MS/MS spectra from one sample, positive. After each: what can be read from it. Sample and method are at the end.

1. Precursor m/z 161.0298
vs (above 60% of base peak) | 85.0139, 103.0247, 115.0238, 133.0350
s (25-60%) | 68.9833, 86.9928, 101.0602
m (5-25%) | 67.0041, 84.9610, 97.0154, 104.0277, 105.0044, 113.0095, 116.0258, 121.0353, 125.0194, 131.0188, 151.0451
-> Losses from the precursor: CO to 133.0350, CH2O to 131.0188, CH2O2 to 115.0238. Formula: undetermined. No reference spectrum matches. RT = 0.3 min

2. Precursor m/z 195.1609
vs (above 60% of base peak) | 136.1122 [C9H14N+ (CH5N3 lost)]
s (25-60%) | 84.0813 [C5H10N+]
m (5-25%) | 70.0658 [C4H8N+], 84.0449, 91.0543 [C7H7+], 93.0713, 108.0818 [C7H10N+ (C3H9N3 lost)], 110.0701, 121.0850, 122.0955, 129.1039, 130.0857, 133.0771, 135.0924 [C8H11N2+ (C2H8N2 lost)], 137.0444, 137.1156, 149.1082 [C9H13N2+ (CH6N2 lost)], 195.1594 [precursor]
-> Best ion formula, uncertain: C10H19N4+. RT = 0.4 min

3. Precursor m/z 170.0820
vs (above 60% of base peak) | 134.0603 [C8H8NO+ (2 H2O lost)]
s (25-60%) | 84.0816 [C5H10N+ (C3H2O3 lost)], 152.0736
m (5-25%) | 70.0659 [C4H8N+], 79.0571, 84.0446 [C4H6NO+ (C4H6O2 lost)], 94.0673, 95.0597, 100.0769 [C5H10NO+ (C3H2O2 lost)], 110.0724, 122.0601 [C7H8NO+ (CH4O2 lost)], 123.0815, 124.1127, 133.0758, 135.0641, 135.0897, 137.0448, 150.0532
-> Likely formula C8H11NO3 ([M+H]+, ion C8H12NO3+). RT = 0.4 min.
Possible structures for C8H11NO3 [M+H]+ (probability): pyridoxine, Cc1ncc(CO)c(CO)c1O (34%) | not listed (66%)

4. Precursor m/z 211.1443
vs (above 60% of base peak) | 211.1447 [precursor]
s (25-60%) | 149.1080 [C9H13N2+ (C2H6O2 lost)], 150.1156 [C9H14N2+•]
m (5-25%) | 84.0820 [C5H10N+], 103.0547 [C8H7+], 109.0763 [C6H9N2+], 121.0665, 135.0919 [C8H11N2+ (C3H8O2 lost)], 136.0999 [C8H12N2+•], 137.1060, 148.0753 [C9H10NO+ (C2H9NO lost)], 151.1219, 163.1235 [C10H15N2+ (CH4O2 lost)], 164.0723, 167.0814 [C8H11N2O2+ (C3H8 lost)], 191.1216, 193.1342 [C11H17N2O+ (H2O lost)], 209.1282
-> Likely formula C11H18N2O2 ([M+H]+, ion C11H19N2O2+). RT = 0.5 min

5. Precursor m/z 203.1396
vs (above 60% of base peak) | 86.0975 [C5H12N+]
s (25-60%) | 132.1025 [C6H14NO2+ (C3H5NO lost)]
m (5-25%) | 81.0728, 84.0813 [C5H10N+], 110.0720, 150.1153
w (below 5%) | 70.0654 [C4H8N+], 87.1004, 95.0585, 120.0796, 123.0439, 130.0934, 132.0814 [C9H10N+ (H9NO3 lost)], 135.0926 [C8H11N2+ (CH8O3 lost)], 143.0716 [C7H11O3+ (C2H8N2 lost)], 149.1063, 160.0761, 163.0359
-> [M+H]+ of C9H18N2O3; a weak lead is Ala-Leu, CC(C)CC(NC(=O)C(C)N)C(=O)O or something close to it. RT = 0.8 min.
Possible structures for C9H18N2O3 [M+H]+ (probability): Ala-Leu, CC(C)CC(NC(=O)C(C)N)C(=O)O (51%) | Ala-Ile, CCC(C)C(NC(=O)C(C)N)C(=O)O (10%) | not listed (39%)

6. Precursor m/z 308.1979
vs (above 60% of base peak) | 137.1076 [C8H13N2+], 308.1970 [precursor]
s (25-60%) | 221.1651 [C13H21N2O+ (C3H5NO2 lost)], 264.2067 [C15H26N3O+ (CO2 lost)], 266.1848
m (5-25%) | 84.0824, 109.0649 [C7H9O+], 110.0707, 121.0281 [C7H5O2+], 126.0919 [C7H12NO+], 128.1077 [C7H14NO+], 130.0863 [C6H12NO2+], 138.1125, 150.0548 [C8H8NO2+], 156.0753, 220.1813 [C13H22N3+ (C3H4O3 lost)], 222.1980 [C13H24N3+ (C3H2O3 lost)], 262.1953
-> Best ion formula, uncertain: C16H26N3O3+. A better scan would help confirm this. RT = 1.4 min

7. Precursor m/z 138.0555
vs (above 60% of base peak) | 138.0552 [precursor]
s (25-60%) | 78.0351
m (5-25%) | 79.0426 [C5H5N+•], 96.0454 [C5H6NO+ (C2H2O lost)], 106.0298 [C6H4NO+ (CH4O lost)], 108.0457 [C6H6NO+ (CH2O lost)], 111.0320 [C5H5NO2+•], 124.0401 [C6H6NO2+ (CH2 lost)]
w (below 5%) | 80.0515
-> The ion is C7H8NO2+. Likely class: Pyridines and derivatives. RT = 1.6 min

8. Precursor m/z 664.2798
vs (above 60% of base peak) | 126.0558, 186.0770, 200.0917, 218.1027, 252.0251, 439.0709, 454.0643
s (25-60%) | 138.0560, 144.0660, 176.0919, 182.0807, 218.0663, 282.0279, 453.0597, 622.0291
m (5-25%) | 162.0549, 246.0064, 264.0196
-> Fragments with one fitting formula: 144.0660 C6H10NO3+, 138.0560 C7H8NO2+, 126.0558 C6H8NO2+. Formula: undetermined. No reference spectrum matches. RT = 2.3 min

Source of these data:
Source: Mus musculus
Instrument: maXis
Preparation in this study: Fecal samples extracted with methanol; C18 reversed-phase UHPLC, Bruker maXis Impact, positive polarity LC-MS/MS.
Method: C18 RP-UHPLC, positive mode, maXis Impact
Material: feces
Extract: methanol
Project: SEED Mouse Fecal
Keywords: mouse, fecal, SEED
Repository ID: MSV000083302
